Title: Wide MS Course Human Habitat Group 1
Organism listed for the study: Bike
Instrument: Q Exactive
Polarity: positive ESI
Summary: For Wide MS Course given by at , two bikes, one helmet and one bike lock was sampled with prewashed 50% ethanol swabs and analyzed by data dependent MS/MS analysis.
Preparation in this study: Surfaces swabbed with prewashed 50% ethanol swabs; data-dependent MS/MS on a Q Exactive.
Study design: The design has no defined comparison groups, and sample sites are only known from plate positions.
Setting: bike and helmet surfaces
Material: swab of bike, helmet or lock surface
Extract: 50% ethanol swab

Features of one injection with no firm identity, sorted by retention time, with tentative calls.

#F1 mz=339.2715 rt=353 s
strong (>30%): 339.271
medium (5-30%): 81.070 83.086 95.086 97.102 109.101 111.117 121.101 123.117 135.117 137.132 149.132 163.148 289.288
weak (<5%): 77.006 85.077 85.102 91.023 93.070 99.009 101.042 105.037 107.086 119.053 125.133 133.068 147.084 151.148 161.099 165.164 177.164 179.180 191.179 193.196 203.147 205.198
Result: Candidate ion formulas, none certain: C21H39OS+ (score 0.89, explains 100%). Under C21H39OS+: main product ions: 289.288 C21H37+, 203.147 C11H23OS+, 193.196 C14H25+, 191.179 C14H23+, 179.180 C13H23+, 177.164 C13H21+, 165.164 C12H21+, 163.148 C12H19+, 161.099 C8H17OS+, 151.148 C11H19+, 149.132 C11H17+, 147.084 C7H15OS+, 137.132 C10H17+, 135.117 C10H15+, 133.068 C6H13OS+, 125.133 C9H17+, 123.117 C9H15+, 119.053 C5H11OS+, 111.117 C8H15+, 109.101 C8H13+, 107.086 C8H11+, 105.037 C4H9OS+, 101.042 C5H9S+, 97.102 C7H13+, 95.086 C7H11+, 93.070 C7H9+, 85.102 C6H13+, 83.086 C6H11+, 81.070 C6H9+, 77.006 C2H5OS+.

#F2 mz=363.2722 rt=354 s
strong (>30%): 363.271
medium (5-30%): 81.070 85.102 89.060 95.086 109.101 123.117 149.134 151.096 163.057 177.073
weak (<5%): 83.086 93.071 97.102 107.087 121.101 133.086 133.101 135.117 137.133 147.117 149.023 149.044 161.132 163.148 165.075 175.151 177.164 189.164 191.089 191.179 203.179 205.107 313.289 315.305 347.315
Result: Low-mass fragments fit 163.148 C12H19+, 161.132 C12H17+, 147.117 C11H15+, 137.133 C10H17+, 135.117 C10H15+, 123.117 C9H15+, 109.101 C8H13+, 97.102 C7H13+, 95.086 C7H11+, 93.071 C7H9+, 89.060 C4H9O2+, 85.102 C6H13+, 83.086 C6H11+, 81.070 C6H9+.

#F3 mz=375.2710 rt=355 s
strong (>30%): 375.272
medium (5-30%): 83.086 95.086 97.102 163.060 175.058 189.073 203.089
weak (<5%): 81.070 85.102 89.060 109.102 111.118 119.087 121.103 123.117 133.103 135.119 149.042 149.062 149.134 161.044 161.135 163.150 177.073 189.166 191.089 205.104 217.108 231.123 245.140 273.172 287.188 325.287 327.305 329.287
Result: Low-mass fragments fit 123.117 C9H15+, 109.102 C8H13+, 97.102 C7H13+, 95.086 C7H11+, 89.060 C4H9O2+, 83.086 C6H11+, 81.070 C6H9+.

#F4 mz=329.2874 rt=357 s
strong (>30%): 329.287 [C20H41OS+ (precursor)]
medium (5-30%): 77.006 [C2H5OS+] 83.086 [C6H11+] 85.102 [C6H13+] 95.086 [C7H11+] 97.102 [C7H13+] 111.118
weak (<5%): 81.071 87.028 91.022 [C3H7OS+] 93.071 98.106 101.043 105.038 107.087 109.101 [C8H13+] 115.059 119.054 121.103 123.119 125.134 129.075 133.070 137.133 147.085 161.100 [C8H17OS+ (C12H24 lost)] 189.132 203.148 217.164 227.146 231.180 245.196 287.318 288.320 296.964 311.279
Result: C20H41OS+; most likely C20H40OS as [M+H]+. No structure assigned.

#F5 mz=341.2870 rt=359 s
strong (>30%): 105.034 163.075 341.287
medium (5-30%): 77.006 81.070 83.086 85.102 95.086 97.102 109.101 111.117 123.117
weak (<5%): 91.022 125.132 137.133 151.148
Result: Low-mass fragments fit 123.117 C9H15+, 111.117 C8H15+, 109.101 C8H13+, 97.102 C7H13+, 95.086 C7H11+, 85.102 C6H13+, 83.086 C6H11+, 81.070 C6H9+.

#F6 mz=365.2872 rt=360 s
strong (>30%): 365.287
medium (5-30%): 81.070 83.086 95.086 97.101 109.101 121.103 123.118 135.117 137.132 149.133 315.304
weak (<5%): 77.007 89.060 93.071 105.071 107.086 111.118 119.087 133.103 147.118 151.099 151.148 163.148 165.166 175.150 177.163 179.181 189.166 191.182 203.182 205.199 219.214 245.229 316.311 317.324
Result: Low-mass fragments fit 163.148 C12H19+, 151.148 C11H19+, 149.133 C11H17+, 137.132 C10H17+, 135.117 C10H15+, 109.101 C8H13+, 107.086 C8H11+, 97.101 C7H13+, 95.086 C7H11+, 89.060 C4H9O2+, 83.086 C6H11+, 81.070 C6H9+.

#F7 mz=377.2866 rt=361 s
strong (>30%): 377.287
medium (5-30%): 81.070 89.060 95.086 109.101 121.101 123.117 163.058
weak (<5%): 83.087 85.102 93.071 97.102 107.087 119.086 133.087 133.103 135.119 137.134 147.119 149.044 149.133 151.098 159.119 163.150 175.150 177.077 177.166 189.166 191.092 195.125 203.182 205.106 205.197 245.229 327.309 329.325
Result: Low-mass fragments fit 151.098 C7H11N4+, 149.133 C11H17+, 123.117 C9H15+, 109.101 C8H13+, 95.086 C7H11+, 89.060 C4H9O2+, 81.070 C6H9+.

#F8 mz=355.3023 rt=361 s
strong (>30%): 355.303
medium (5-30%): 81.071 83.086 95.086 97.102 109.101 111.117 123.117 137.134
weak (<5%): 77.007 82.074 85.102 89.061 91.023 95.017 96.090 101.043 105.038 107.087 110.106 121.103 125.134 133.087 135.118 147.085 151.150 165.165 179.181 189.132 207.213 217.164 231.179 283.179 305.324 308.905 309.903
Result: Candidate ion formulas, none certain: C22H43OS+ (score 0.10, explains 51%). Low-mass fragments fit 123.117 C9H15+, 111.117 C8H15+, 109.101 C8H13+, 97.102 C7H13+, 95.086 C7H11+, 83.086 C6H11+, 81.071 C6H9+.

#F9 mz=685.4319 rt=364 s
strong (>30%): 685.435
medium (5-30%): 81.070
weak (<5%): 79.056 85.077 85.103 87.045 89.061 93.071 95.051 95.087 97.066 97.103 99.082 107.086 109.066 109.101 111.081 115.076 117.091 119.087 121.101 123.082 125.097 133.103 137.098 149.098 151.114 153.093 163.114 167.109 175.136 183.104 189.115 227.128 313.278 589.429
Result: Ion formula probably C42H63NaO4P+. Another ion of the same compound would help confirm this.

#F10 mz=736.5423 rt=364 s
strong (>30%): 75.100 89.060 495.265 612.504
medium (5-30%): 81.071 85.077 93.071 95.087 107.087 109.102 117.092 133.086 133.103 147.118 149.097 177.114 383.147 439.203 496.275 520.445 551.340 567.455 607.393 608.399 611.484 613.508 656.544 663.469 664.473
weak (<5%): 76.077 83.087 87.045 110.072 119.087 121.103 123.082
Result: Low-mass fragments fit 89.060 C4H9O2+.

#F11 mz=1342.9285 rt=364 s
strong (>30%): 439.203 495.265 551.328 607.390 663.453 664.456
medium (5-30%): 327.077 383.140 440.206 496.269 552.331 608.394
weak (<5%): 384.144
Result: Ion formula probably C84H130NO8P2+. Another ion of the same compound would help confirm this. Much of the strong signal is not assigned to this ion.

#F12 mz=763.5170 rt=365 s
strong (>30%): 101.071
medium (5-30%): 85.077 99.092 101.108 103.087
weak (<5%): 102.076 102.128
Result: Low-mass fragments fit 103.087 C4H11N2O+, 101.108 C5H13N2+, 101.071 C4H9N2O+, 99.092 C5H11N2+, 85.077 C4H9N2+.

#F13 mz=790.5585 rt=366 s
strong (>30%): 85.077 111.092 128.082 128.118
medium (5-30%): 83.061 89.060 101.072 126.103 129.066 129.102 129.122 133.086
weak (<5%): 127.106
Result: Low-mass fragments fit 129.066 C5H9N2O2+, 128.118 C6H14N3+, 128.082 C5H10N3O+, 126.103 C6H12N3+, 111.092 C6H11N2+, 89.060 C4H9O2+, 85.077 C4H9N2+, 83.061 C4H7N2+.

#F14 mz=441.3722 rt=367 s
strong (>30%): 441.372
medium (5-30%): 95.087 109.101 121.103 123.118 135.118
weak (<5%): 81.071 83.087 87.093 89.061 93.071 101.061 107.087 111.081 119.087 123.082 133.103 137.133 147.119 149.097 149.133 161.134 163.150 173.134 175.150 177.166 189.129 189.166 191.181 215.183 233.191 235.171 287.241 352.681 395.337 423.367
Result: Composition C30H49O2+; not identified further. A better scan would help confirm this.

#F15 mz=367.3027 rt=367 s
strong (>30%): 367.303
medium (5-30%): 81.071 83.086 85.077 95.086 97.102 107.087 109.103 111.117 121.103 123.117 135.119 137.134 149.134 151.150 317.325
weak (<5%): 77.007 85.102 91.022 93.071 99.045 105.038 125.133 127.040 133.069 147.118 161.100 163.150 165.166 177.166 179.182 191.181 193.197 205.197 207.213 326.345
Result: Low-mass fragments fit 147.118 C11H15+, 123.117 C9H15+, 111.117 C8H15+, 97.102 C7H13+, 95.086 C7H11+, 83.086 C6H11+, 81.071 C6H9+.

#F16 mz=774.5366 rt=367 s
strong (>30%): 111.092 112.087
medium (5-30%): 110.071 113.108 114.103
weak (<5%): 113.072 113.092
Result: Low-mass fragments fit 113.108 C6H13N2+, 111.092 C6H11N2+.
